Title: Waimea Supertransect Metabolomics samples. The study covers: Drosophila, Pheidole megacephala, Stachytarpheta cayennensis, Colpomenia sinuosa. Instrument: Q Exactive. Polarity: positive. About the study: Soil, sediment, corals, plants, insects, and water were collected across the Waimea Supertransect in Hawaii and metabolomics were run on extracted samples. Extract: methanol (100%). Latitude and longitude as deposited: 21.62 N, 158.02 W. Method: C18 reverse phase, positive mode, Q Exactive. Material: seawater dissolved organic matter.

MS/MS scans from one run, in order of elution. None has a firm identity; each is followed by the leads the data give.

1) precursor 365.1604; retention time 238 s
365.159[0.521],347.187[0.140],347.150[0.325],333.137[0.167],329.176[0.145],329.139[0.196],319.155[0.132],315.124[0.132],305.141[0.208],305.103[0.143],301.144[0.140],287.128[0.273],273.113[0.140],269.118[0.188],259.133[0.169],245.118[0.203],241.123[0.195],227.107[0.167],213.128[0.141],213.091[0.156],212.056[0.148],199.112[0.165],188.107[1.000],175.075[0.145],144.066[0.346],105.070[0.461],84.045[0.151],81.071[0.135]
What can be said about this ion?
Likely formula C19H24O7 ([M+H]+, ion C19H25O7+). Confidence 0.83.
Peaks:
81.071 C6H9+
105.070 C8H9+
175.075 C11H11O2+
199.112 C14H15O+
213.091 C14H13O2+
213.128 C15H17O+
227.107 C15H15O2+
241.123 C16H17O2+
245.118 C15H17O3+
259.133 C16H19O3+
269.118 C17H17O3+ loss of C2H8O4
273.113 C16H17O4+ loss of C3H8O3
287.128 C17H19O4+ loss of C2H6O3
301.144 C18H21O4+ loss of CH2O2 + H2O
305.103 C16H17O6+ loss of C3H8O
305.141 C17H21O5+ loss of C2H4O2
315.124 C18H19O5+ loss of CH6O2
319.155 C18H23O5+ loss of CH2O2
329.139 C19H21O5+ loss of 2 H2O
347.150 C19H23O6+ loss of H2O
365.159 C19H25O7+ precursor

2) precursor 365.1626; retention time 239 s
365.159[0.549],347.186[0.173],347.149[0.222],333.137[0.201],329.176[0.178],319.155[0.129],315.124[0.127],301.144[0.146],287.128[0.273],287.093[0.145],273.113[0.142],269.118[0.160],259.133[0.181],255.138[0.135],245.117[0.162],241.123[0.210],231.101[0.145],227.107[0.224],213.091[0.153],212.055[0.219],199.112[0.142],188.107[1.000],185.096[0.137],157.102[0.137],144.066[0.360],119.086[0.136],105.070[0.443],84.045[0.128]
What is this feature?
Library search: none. Formula candidates: C20H21N4O3+ (81% of fragment height). Precursor loses CH4O to 333.137. Low-mass fragments fit 157.102 C12H13+, 144.066 C6H10NO3+, 119.086 C9H11+, 105.070 C8H9+, 84.045 C4H6NO+.

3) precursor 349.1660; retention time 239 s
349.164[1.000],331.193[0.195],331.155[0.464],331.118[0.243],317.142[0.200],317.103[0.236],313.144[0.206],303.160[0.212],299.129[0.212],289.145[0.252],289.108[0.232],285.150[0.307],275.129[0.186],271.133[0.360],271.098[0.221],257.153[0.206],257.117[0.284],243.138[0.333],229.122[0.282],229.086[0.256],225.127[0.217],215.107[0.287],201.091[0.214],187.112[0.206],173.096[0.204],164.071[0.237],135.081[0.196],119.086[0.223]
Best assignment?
Tentative composition C19H25O6+. A better scan would help confirm this. Confidence 0.88.
Peaks:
119.086 C9H11+
135.081 C9H11O+
173.096 C12H13O+
187.112 C13H15O+
201.091 C13H13O2+
215.107 C14H15O2+
225.127 C16H17O+
229.086 C14H13O3+
229.122 C15H17O2+
243.138 C16H19O2+
257.117 C16H17O3+ loss of C3H8O3
271.098 C16H15O4+ loss of C3H10O2
271.133 C17H19O3+ loss of C2H6O3
275.129 C16H19O4+ loss of C3H6O2
285.150 C18H21O3+ loss of CH2O2 + H2O
289.108 C16H17O5+ loss of C3H8O
289.145 C17H21O4+ loss of C2H4O2
299.129 C18H19O4+ loss of CH6O2
303.160 C18H23O4+ loss of CH2O2
313.144 C19H21O4+ loss of 2 H2O
331.155 C19H23O5+ loss of H2O
349.164 C19H25O6+ precursor

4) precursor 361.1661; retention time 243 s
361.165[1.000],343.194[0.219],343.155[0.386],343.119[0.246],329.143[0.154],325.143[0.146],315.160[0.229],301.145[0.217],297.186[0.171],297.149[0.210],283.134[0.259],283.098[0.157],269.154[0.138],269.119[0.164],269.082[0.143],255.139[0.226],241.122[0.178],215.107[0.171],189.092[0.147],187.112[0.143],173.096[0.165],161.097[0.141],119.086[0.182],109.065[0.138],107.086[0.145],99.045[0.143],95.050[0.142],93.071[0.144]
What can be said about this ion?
Tentative composition C20H25O6+. Confidence 0.77.
Peaks:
93.071 C7H9+
95.050 C6H7O+
99.045 C5H7O2+
107.086 C8H11+
109.065 C7H9O+
119.086 C9H11+
161.097 C11H13O+
173.096 C12H13O+
187.112 C13H15O+
189.092 C12H13O2+
215.107 C14H15O2+
241.122 C16H17O2+
255.139 C17H19O2+
269.119 C17H17O3+ loss of C3H8O3
269.154 C18H21O2+ loss of C2H4O4
283.098 C17H15O4+ loss of C3H10O2
283.134 C18H19O3+ loss of C2H6O3
297.149 C19H21O3+ loss of CH2O2 + H2O
301.145 C18H21O4+ loss of C2H4O2
315.160 C19H23O4+ loss of CH2O2
325.143 C20H21O4+ loss of 2 H2O
343.155 C20H23O5+ loss of H2O
361.165 C20H25O6+ precursor

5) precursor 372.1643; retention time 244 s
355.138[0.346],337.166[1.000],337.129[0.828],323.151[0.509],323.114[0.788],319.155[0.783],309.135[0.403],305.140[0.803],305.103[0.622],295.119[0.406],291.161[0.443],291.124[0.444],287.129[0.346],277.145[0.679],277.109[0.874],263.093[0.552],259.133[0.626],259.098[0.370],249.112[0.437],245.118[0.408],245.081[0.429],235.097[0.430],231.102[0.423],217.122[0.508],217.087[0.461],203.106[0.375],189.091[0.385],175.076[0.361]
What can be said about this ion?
Likely formula C17H22O8 ([M+NH4]+, ion C17H26NO8+). Confidence 0.95.
Peaks:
175.076 C11H11O2+
189.091 C12H13O2+
217.122 C14H17O2+
231.102 C14H15O3+
235.097 C13H15O4+
245.081 C14H13O4+
245.118 C15H17O3+
249.112 C14H17O4+
259.098 C15H15O4+
259.133 C16H19O3+
263.093 C14H15O5+
277.109 C15H17O5+ loss of C2H9NO3
277.145 C16H21O4+ loss of CH5NO4
291.124 C16H19O5+ loss of CH7NO3
295.119 C15H19O6+ loss of C2H7NO2
305.103 C16H17O6+ loss of CH9NO2
309.135 C16H21O6+ loss of CH5NO2
323.114 C16H19O7+ loss of CH7NO
337.129 C17H21O7+ loss of H2O + NH3

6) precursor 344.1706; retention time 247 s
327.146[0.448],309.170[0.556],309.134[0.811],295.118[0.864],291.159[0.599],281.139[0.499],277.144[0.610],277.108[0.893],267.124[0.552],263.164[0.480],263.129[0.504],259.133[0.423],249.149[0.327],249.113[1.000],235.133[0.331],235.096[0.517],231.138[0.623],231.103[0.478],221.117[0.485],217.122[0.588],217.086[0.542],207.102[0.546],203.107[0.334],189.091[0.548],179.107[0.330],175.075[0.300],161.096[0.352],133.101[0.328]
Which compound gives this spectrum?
Likely formula C16H22O7 ([M+NH4]+, ion C16H26NO7+). A better scan would help confirm this. Confidence 0.88.
Peaks:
133.101 C10H13+
161.096 C11H13O+
175.075 C11H11O2+
179.107 C11H15O2+
189.091 C12H13O2+
203.107 C13H15O2+
207.102 C12H15O3+
217.086 C13H13O3+
217.122 C14H17O2+
221.117 C13H17O3+
231.103 C14H15O3+
231.138 C15H19O2+
235.096 C13H15O4+
235.133 C14H19O3+
249.113 C14H17O4+ loss of C2H9NO3
249.149 C15H21O3+ loss of CH5NO4
263.129 C15H19O4+ loss of CH7NO3
267.124 C14H19O5+ loss of C2H7NO2
277.108 C15H17O5+ loss of CH9NO2
281.139 C15H21O5+ loss of CH5NO2
295.118 C15H19O6+ loss of CH7NO
309.134 C16H21O6+ loss of H2O + NH3
327.146 C16H23O7+ loss of NH3

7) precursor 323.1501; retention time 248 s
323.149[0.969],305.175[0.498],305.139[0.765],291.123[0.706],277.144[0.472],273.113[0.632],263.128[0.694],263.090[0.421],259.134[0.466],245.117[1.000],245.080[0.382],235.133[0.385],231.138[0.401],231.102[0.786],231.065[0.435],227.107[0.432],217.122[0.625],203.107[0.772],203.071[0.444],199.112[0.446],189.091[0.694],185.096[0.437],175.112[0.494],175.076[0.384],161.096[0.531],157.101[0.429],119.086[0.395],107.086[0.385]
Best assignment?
Likely formula C17H22O6 ([M+H]+, ion C17H23O6+). Confidence 0.87.
Peaks:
107.086 C8H11+
119.086 C9H11+
157.101 C12H13+
161.096 C11H13O+
175.076 C11H11O2+
175.112 C12H15O+
185.096 C13H13O+
189.091 C12H13O2+
199.112 C14H15O+
203.071 C12H11O3+
203.107 C13H15O2+
217.122 C14H17O2+
227.107 C15H15O2+ loss of C2H8O4
231.102 C14H15O3+ loss of C3H8O3
235.133 C14H19O3+ loss of C3H4O3
245.117 C15H17O3+ loss of C2H6O3
259.134 C16H19O3+ loss of CH2O2 + H2O
263.128 C15H19O4+ loss of C2H4O2
273.113 C16H17O4+ loss of CH6O2
277.144 C16H21O4+ loss of CH2O2
291.123 C16H19O5+ loss of CH4O
305.139 C17H21O5+ loss of H2O
323.149 C17H23O6+ precursor

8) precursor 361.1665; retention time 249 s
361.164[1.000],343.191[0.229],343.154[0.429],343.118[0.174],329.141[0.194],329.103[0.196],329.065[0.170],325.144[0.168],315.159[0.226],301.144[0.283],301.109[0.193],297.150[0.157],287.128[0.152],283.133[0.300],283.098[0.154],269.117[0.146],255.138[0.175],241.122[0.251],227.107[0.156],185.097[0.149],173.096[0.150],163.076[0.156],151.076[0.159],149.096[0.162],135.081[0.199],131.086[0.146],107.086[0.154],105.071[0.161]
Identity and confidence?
Tentative composition C20H25O6+. A better scan would help confirm this. Confidence 0.89.
Peaks:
105.071 C8H9+
107.086 C8H11+
131.086 C10H11+
135.081 C9H11O+
149.096 C10H13O+
151.076 C9H11O2+
163.076 C10H11O2+
173.096 C12H13O+
185.097 C13H13O+
227.107 C15H15O2+
241.122 C16H17O2+
255.138 C17H19O2+
269.117 C17H17O3+ loss of C3H8O3
283.098 C17H15O4+ loss of C3H10O2
283.133 C18H19O3+ loss of C2H6O3
287.128 C17H19O4+ loss of C3H6O2
297.150 C19H21O3+ loss of CH2O2 + H2O
301.109 C17H17O5+ loss of C3H8O
301.144 C18H21O4+ loss of C2H4O2
315.159 C19H23O4+ loss of CH2O2
325.144 C20H21O4+ loss of 2 H2O
329.141 C19H21O5+ loss of CH4O
343.154 C20H23O5+ loss of H2O
361.164 C20H25O6+ precursor

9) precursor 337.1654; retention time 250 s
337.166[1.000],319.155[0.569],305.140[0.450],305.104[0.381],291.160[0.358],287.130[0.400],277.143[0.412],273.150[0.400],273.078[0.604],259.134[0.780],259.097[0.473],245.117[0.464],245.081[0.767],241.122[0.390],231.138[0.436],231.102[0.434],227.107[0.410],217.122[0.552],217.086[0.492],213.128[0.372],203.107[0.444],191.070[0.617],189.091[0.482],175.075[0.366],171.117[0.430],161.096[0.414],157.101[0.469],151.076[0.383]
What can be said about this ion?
The ion is C18H25O6+. A better scan would help confirm this. Confidence 0.97.
Peaks:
151.076 C9H11O2+
157.101 C12H13+
161.096 C11H13O+
171.117 C13H15+
175.075 C11H11O2+
189.091 C12H13O2+
191.070 C11H11O3+
203.107 C13H15O2+
213.128 C15H17O+
217.086 C13H13O3+
217.122 C14H17O2+
227.107 C15H15O2+
231.102 C14H15O3+
231.138 C15H19O2+
241.122 C16H17O2+ loss of C2H8O4
245.117 C15H17O3+ loss of C3H8O3
259.097 C15H15O4+ loss of C3H10O2
259.134 C16H19O3+ loss of C2H6O3
273.150 C17H21O3+ loss of CH2O2 + H2O
277.143 C16H21O4+ loss of C2H4O2
287.130 C17H19O4+ loss of CH6O2
291.160 C17H23O4+ loss of CH2O2
305.140 C17H21O5+ loss of CH4O
319.155 C18H23O5+ loss of H2O
337.166 C18H25O6+ precursor

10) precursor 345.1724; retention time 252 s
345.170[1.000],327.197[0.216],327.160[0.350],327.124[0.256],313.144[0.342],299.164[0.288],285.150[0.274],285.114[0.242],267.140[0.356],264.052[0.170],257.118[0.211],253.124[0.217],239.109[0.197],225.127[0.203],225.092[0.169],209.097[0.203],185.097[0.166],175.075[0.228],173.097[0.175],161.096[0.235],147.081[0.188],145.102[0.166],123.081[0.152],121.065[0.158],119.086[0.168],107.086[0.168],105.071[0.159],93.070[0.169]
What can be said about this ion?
Reads as calcium adduct ion (CaC17H30O3Na+). Confidence 0.65.

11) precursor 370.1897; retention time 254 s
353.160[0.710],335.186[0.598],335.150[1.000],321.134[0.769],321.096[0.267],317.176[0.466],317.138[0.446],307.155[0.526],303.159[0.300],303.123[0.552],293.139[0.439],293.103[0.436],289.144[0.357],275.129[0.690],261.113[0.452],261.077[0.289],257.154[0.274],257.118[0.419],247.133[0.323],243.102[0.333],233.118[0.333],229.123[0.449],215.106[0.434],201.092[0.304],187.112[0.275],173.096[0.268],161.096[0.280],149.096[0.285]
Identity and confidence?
Reads as calcium adduct ion (CaC17H32NO5+). Confidence 0.62.

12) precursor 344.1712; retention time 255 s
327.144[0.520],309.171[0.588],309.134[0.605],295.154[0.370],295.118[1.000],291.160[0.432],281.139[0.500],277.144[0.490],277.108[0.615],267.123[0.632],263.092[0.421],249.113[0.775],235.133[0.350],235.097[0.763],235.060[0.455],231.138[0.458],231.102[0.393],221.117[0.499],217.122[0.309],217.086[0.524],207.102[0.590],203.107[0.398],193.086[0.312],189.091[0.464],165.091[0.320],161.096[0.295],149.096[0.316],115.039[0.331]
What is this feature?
Reads as calcium adduct ion (CaC13H31NO5Na+). Confidence 0.66.

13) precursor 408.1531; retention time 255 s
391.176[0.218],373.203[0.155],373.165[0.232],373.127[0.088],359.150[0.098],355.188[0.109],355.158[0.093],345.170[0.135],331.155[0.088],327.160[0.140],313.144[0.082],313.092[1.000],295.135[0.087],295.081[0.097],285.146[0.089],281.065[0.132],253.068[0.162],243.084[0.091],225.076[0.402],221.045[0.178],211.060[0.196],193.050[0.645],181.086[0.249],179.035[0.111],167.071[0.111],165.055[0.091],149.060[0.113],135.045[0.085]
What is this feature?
Tentative composition C16H26NO11+. Confidence 0.60.
Peaks:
135.045 C8H7O2+
149.060 C9H9O2+
165.055 C9H9O3+
167.071 C9H11O3+
179.035 C9H7O4+
181.086 C10H13O3+
193.050 C10H9O4+
211.060 C10H11O5+
221.045 C11H9O5+
225.076 C11H13O5+
295.081 C14H15O7+
313.092 C14H17O8+ loss of C2H9NO3

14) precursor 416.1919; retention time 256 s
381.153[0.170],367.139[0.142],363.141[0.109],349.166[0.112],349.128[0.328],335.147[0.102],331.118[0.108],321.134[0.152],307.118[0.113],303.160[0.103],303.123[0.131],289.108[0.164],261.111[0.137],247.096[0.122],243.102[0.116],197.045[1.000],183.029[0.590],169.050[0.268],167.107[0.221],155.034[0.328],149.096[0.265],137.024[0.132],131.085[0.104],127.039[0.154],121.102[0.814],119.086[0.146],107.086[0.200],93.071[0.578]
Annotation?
Tentative composition C19H30NO9+. Confidence 0.68.
Peaks:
93.071 C7H9+
107.086 C8H11+
119.086 C9H11+
121.102 C9H13+
127.039 C6H7O3+
131.085 C10H11+
137.024 C7H5O3+
149.096 C10H13O+
155.034 C7H7O4+
167.107 C10H15O2+
169.050 C8H9O4+
183.029 C8H7O5+
197.045 C9H9O5+
289.108 C16H17O5+
303.123 C17H19O5+
303.160 C18H23O4+
307.118 C16H19O6+
321.134 C17H21O6+ loss of C2H9NO3
331.118 C18H19O6+ loss of CH11NO3
349.128 C18H21O7+ loss of CH9NO2
367.139 C18H23O8+ loss of CH7NO

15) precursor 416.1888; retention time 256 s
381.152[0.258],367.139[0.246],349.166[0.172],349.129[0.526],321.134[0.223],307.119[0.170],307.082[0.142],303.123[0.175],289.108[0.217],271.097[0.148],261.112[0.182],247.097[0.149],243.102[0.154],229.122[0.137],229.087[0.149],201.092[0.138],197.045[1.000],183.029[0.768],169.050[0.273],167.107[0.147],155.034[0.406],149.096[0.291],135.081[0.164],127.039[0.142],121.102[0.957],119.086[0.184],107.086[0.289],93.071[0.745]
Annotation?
Tentative composition C19H30NO9+. Confidence 0.68.
Peaks:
93.071 C7H9+
107.086 C8H11+
119.086 C9H11+
121.102 C9H13+
127.039 C6H7O3+
135.081 C9H11O+
149.096 C10H13O+
155.034 C7H7O4+
167.107 C10H15O2+
169.050 C8H9O4+
183.029 C8H7O5+
197.045 C9H9O5+
201.092 C13H13O2+
271.097 C16H15O4+
289.108 C16H17O5+
303.123 C17H19O5+
307.119 C16H19O6+
321.134 C17H21O6+ loss of C2H9NO3
349.129 C18H21O7+ loss of CH9NO2
367.139 C18H23O8+ loss of CH7NO
